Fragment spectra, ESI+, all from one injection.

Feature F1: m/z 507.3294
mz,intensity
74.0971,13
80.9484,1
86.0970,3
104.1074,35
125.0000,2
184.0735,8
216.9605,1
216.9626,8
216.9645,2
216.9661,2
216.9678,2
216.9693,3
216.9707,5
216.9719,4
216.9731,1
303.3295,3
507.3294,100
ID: Ion formula C27H48NaO7+; adduct and structure open. This ion alone may not settle the call. Retention time: 33.0 min.

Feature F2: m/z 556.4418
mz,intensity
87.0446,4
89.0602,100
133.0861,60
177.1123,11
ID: Tentatively Octaethylene glycol monododecyl ether, CCCCCCCCCCCCOCCOCCOCCOCCOCCOCCOCCOCCO or a related isomer (C28H58O9, [M+NH4]+). Likely class: Organooxygen compounds. Confidence 0.52. Retention time: 33.1 min.
Fragment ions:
- 177.1123 = C8H17O4+
- 133.0861 = C6H13O3+
- 89.0602 = C4H9O2+
Candidates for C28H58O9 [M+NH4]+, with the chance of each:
- Octaethylene glycol monododecyl ether, CCCCCCCCCCCCOCCOCCOCCOCCOCCOCCOCCOCCO (0.43)
- other (0.57)

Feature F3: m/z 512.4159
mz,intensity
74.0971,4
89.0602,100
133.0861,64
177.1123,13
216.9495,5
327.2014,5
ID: Tentatively Dodecylheptaglycol, CCCCCCCCCCCCOCCOCCOCCOCCOCCOCCOCCO or a related isomer (C26H54O8, [M+NH4]+). Likely class: Organooxygen compounds. Confidence 0.55. Retention time: 33.2 min.
Fragment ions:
- 327.2014 = C14H31O8+
- 177.1123 = C8H17O4+
- 133.0861 = C6H13O3+
- 89.0602 = C4H9O2+
Candidates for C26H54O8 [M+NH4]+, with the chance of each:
- Dodecylheptaglycol, CCCCCCCCCCCCOCCOCCOCCOCCOCCOCCOCCO (0.55)
- other (0.45)

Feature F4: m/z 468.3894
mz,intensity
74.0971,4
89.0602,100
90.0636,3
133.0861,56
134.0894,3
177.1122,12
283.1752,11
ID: Likely formula C24H50O7 ([M+NH4]+, ion C24H54NO7+). Likely class: Organooxygen compounds. Confidence 0.89. Retention time: 33.3 min.
Fragment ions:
- 283.1752 = C12H27O7+
Candidates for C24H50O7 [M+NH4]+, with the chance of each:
- Hexaethylene glycol monododecyl ether, CCCCCCCCCCCCOCCOCCOCCOCCOCCOCCO (0.15)
- CCCCCCCCCCC(C)OCCOCCOCCOCCOCCOCCO (in silico) (0.05)
- CCCCCCCC(CCCC)OCCOCCOCCOCCOCCOCCO (0.04)
- other (0.76)

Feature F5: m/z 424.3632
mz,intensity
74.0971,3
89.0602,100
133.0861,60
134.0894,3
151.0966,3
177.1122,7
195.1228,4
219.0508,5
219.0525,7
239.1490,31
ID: Likely Laureth-5, CCCCCCCCCCCCOCCOCCOCCOCCOCCO or a close isomer (C22H46O6, [M+NH4]+). Likely class: Organooxygen compounds. Confidence 0.78. Retention time: 33.4 min.
Fragment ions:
- 239.1490 = C10H23O6+
- 195.1228 = C8H19O5+
Candidates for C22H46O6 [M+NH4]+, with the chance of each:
- Laureth-5, CCCCCCCCCCCCOCCOCCOCCOCCOCCO (0.49)
- CCCCCCCCCCC(C)OCCOCCOCCOCCOCCO (0.17)
- CCCCCCCCCC(CC)OCCOCCOCCOCCOCCO (0.09)
- CCCCCCCC(CCCC)OCCOCCOCCOCCOCCO (0.04)
- other (0.21)

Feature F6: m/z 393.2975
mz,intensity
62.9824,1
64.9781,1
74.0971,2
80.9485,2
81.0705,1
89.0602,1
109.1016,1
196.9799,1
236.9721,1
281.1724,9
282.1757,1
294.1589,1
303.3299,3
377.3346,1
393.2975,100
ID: [M+Na]+ of C22H42O4: Di(2-ethylhexyl) adipate, CCCCC(CC)COC(=O)CCCCC(=O)OCC(CC)CCCC, or an isomer much like it. Retention time: 33.4 min.

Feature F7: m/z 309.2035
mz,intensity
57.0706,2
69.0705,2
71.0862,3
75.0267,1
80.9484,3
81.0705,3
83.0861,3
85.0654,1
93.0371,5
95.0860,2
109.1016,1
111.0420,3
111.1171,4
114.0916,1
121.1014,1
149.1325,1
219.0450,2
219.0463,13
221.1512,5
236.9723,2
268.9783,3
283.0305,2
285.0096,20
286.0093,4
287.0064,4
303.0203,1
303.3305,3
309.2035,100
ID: Likely formula C16H30O4 ([M+Na]+, ion C16H30NaO4+). Retention time: 33.5 min.

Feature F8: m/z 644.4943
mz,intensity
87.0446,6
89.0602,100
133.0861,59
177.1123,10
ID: Likely formula C32H66O11 ([M+NH4]+, ion C32H70NO11+). Likely class: Organooxygen compounds. Confidence 0.88. Retention time: 33.5 min.
Fragment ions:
- 177.1123 = C8H17O4+
- 133.0861 = C6H13O3+
- 89.0602 = C4H9O2+
- 87.0446 = C4H7O2+
Candidates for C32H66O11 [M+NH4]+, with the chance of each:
- CCCCCCCCCCCCOCCOCCOCCOCCOCCOCCOCCOCCOCCOCCO (0.37)
- CC(C)CC(C)CC(CC(C)C)OCCOCCOCCOCCOCCOCCOCCOCCOCCOCCO (0.06)
- CCCCCCCCCCC(C)OCCOCCOCCOCCOCCOCCOCCOCCOCCOCCO (in silico) (0.04)
- other (0.53)

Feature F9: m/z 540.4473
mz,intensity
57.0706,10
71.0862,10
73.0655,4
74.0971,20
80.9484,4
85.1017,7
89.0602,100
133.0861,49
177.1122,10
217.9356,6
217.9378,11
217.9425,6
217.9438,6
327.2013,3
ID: Tentatively CCCCCCCCCCCCCCOCCOCCOCCOCCOCCOCCOCCO or a related isomer (C28H58O8, [M+NH4]+). Likely class: Organooxygen compounds. Confidence 0.52. Retention time: 33.6 min.
Fragment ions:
- 85.1017 = C6H13+
- 71.0862 = C5H11+
- 57.0706 = C4H9+
Candidates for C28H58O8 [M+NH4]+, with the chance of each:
- CCCCCCCCCCCCCCOCCOCCOCCOCCOCCOCCOCCO (0.43)
- other (0.57)

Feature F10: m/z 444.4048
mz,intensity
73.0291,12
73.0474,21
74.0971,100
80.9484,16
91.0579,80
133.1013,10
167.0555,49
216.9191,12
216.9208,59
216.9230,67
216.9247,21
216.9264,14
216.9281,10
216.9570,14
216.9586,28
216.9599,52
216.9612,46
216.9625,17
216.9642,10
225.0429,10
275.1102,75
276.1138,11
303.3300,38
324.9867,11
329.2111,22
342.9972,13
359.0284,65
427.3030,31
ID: Small ions: 133.1013 C10H13+, 74.0971 C4H12N+, 73.0291 C3H5O2+. Retention time: 33.6 min.

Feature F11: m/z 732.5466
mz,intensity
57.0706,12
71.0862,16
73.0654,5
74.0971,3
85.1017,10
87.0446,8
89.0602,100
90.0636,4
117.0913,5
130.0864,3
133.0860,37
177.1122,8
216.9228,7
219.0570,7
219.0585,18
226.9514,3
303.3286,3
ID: Likely formula C36H74O13 ([M+NH4]+, ion C36H78NO13+). Likely class: Organooxygen compounds. Confidence 0.89. Retention time: 33.6 min.
Fragment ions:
- 177.1122 = C8H17O4+
- 133.0860 = C6H13O3+
- 117.0913 = C6H13O2+
- 89.0602 = C4H9O2+
- 87.0446 = C4H7O2+
- 85.1017 = C6H13+
- 73.0654 = C4H9O+
- 71.0862 = C5H11+
- 57.0706 = C4H9+
Candidates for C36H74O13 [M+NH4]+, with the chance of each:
- CCCCCCCCCCCCOCCOCCOCCOCCOCCOCCOCCOCCOCCOCCOCCOCCO (0.43)
- CCCCCCCOCCOCCOCCOCCOCCOCCOCCOCCOCCOCCOCCOCCOCCCCC (0.04)
- CCCCCCCCOCCOCCOCCOCCOCCOCCOCCOCCOCCOCCOCCOCCOCCCC (0.04)
- CCCCCCOCCOCCOCCOCCOCCOCCOCCOCCOCCOCCOCCOCCOCCCCCC (0.03)
- other (0.46)

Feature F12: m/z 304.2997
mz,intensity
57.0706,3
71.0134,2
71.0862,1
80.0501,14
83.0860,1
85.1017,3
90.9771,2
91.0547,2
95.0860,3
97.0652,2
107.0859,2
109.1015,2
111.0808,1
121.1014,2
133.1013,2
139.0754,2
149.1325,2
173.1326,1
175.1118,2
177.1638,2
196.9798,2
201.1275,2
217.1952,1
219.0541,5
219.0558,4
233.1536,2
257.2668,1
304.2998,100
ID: Tentatively Cetylpyridinium, CCCCCCCCCCCCCCCC[n+]1ccccc1 or a related isomer (C21H38N, [M]+). Likely class: Pyridines and derivatives. Confidence 0.58. Retention time: 33.7 min.
Fragment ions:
- 304.2998 = C21H38N+ (precursor)
- 217.1952 = C16H25+ (C5H13N lost)
- 177.1638 = C13H21+
- 149.1325 = C11H17+
- 133.1013 = C10H13+
- 121.1014 = C9H13+
- 109.1015 = C8H13+
- 107.0859 = C8H11+
- 95.0860 = C7H11+
- 91.0547 = C7H7+
- 85.1017 = C6H13+
- 83.0860 = C6H11+
- 80.0501 = C5H6N+
- 71.0862 = C5H11+
- 57.0706 = C4H9+
Candidates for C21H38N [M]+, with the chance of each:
- Cetylpyridinium, CCCCCCCCCCCCCCCC[n+]1ccccc1 (0.58)
- other (0.42)

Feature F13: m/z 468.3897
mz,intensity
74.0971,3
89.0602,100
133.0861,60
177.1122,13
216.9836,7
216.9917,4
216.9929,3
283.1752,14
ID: Likely formula C24H50O7 ([M+NH4]+, ion C24H54NO7+). Likely class: Organooxygen compounds. Confidence 0.87. Retention time: 33.8 min.
Fragment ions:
- 283.1752 = C12H27O7+
Candidates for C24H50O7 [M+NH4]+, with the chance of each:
- Hexaethylene glycol monododecyl ether, CCCCCCCCCCCCOCCOCCOCCOCCOCCOCCO (0.15)
- CCCCCCCCCCC(C)OCCOCCOCCOCCOCCOCCO (in silico) (0.05)
- CCCCCCCC(CCCC)OCCOCCOCCOCCOCCOCCO (0.04)
- other (0.76)

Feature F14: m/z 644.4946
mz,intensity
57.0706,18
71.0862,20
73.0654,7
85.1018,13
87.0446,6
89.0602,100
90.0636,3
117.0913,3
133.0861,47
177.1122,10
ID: Tentatively CCCCCCCCCCCCOCCOCCOCCOCCOCCOCCOCCOCCOCCOCCO or a related isomer (C32H66O11, [M+NH4]+). Likely class: Organooxygen compounds. Confidence 0.52. Retention time: 33.9 min.
Fragment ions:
- 177.1122 = C8H17O4+
- 133.0861 = C6H13O3+
- 89.0602 = C4H9O2+
- 87.0446 = C4H7O2+
- 85.1018 = C6H13+
- 73.0654 = C4H9O+
- 71.0862 = C5H11+
- 57.0706 = C4H9+
Candidates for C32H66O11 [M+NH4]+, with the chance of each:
- CCCCCCCCCCCCOCCOCCOCCOCCOCCOCCOCCOCCOCCOCCO (0.33)
- other (0.67)

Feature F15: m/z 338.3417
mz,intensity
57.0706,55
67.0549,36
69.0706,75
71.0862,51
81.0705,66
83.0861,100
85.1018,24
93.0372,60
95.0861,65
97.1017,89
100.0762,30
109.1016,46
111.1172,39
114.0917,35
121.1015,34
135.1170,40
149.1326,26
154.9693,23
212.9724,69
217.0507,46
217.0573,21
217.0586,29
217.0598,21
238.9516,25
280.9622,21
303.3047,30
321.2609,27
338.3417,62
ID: Tentatively the lipid FA 22:1 amide (C22H43NO, [M+H]+). Confidence 0.55. Retention time: 34.0 min.
Fragment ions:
- 338.3417 = C22H44NO+ (precursor)
- 303.3047 = C22H39+ (H2O + NH3 lost)
- 149.1326 = C11H17+
- 135.1170 = C10H15+
- 121.1015 = C9H13+
- 114.0917 = C6H12NO+
- 111.1172 = C8H15+
- 109.1016 = C8H13+
- 100.0762 = C5H10NO+
- 97.1017 = C7H13+
- 95.0861 = C7H11+
- 85.1018 = C6H13+
- 83.0861 = C6H11+
- 81.0705 = C6H9+
- 71.0862 = C5H11+
- 69.0706 = C5H9+
- 67.0549 = C5H7+
- 57.0706 = C4H9+

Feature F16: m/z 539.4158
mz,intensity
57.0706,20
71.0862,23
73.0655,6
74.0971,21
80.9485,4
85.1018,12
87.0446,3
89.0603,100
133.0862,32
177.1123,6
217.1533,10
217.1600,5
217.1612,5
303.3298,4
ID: Likely Octaethylene glycol monododecyl ether, CCCCCCCCCCCCOCCOCCOCCOCCOCCOCCOCCOCCO or a close isomer (C28H58O9, [M+H]+). Likely class: Organooxygen compounds. Confidence 0.70. Retention time: 34.1 min.
Fragment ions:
- 217.1600 = C15H21O+
- 177.1123 = C8H17O4+
- 133.0862 = C6H13O3+
- 89.0603 = C4H9O2+
- 85.1018 = C6H13+
- 73.0655 = C4H9O+
- 71.0862 = C5H11+
- 57.0706 = C4H9+
Candidates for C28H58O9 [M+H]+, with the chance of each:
- Octaethylene glycol monododecyl ether, CCCCCCCCCCCCOCCOCCOCCOCCOCCOCCOCCOCCO (0.70)
- other (0.30)

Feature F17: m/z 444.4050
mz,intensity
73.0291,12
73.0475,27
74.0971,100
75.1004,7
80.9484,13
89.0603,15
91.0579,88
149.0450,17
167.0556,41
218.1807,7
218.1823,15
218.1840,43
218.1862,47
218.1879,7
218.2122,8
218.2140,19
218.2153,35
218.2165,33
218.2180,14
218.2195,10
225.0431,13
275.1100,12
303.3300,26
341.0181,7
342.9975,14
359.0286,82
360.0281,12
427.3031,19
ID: Small ions: 149.0450 C5H9O5+, 89.0603 C4H9O2+, 74.0971 C4H12N+, 73.0291 C3H5O2+. Retention time: 34.1 min.

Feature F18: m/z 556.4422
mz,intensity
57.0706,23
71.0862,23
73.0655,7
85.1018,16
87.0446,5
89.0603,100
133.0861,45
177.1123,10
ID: Likely Octaethylene glycol monododecyl ether, CCCCCCCCCCCCOCCOCCOCCOCCOCCOCCOCCOCCO or a close isomer (C28H58O9, [M+NH4]+). Likely class: Organooxygen compounds. Confidence 0.74. Retention time: 34.2 min.
Fragment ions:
- 177.1123 = C8H17O4+
- 133.0861 = C6H13O3+
- 89.0603 = C4H9O2+
- 87.0446 = C4H7O2+
- 85.1018 = C6H13+
- 73.0655 = C4H9O+
- 71.0862 = C5H11+
- 57.0706 = C4H9+
Candidates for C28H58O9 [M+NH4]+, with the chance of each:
- Octaethylene glycol monododecyl ether, CCCCCCCCCCCCOCCOCCOCCOCCOCCOCCOCCOCCO (0.74)
- other (0.26)

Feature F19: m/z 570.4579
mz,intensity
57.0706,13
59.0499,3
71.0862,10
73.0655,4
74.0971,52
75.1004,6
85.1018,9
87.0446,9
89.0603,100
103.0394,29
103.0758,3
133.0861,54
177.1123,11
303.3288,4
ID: Best ion formula, uncertain: C29H64NO9+. Likely class: Organooxygen compounds. Confidence 0.83. Retention time: 34.2 min.
Fragment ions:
- 177.1123 = C8H17O4+
- 133.0861 = C6H13O3+
- 103.0394 = C4H7O3+
- 89.0603 = C4H9O2+
- 87.0446 = C4H7O2+
- 85.1018 = C6H13+
- 71.0862 = C5H11+
- 57.0706 = C4H9+

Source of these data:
Source: Vipera
Instrument: Q Exactive HF
Preparation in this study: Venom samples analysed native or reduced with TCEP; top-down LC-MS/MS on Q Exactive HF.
Material: venom
Treatment: native (not reduced)
Study: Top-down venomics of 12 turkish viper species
Tags: Venom, Top-down proteomics, Top-down venomics
MassIVE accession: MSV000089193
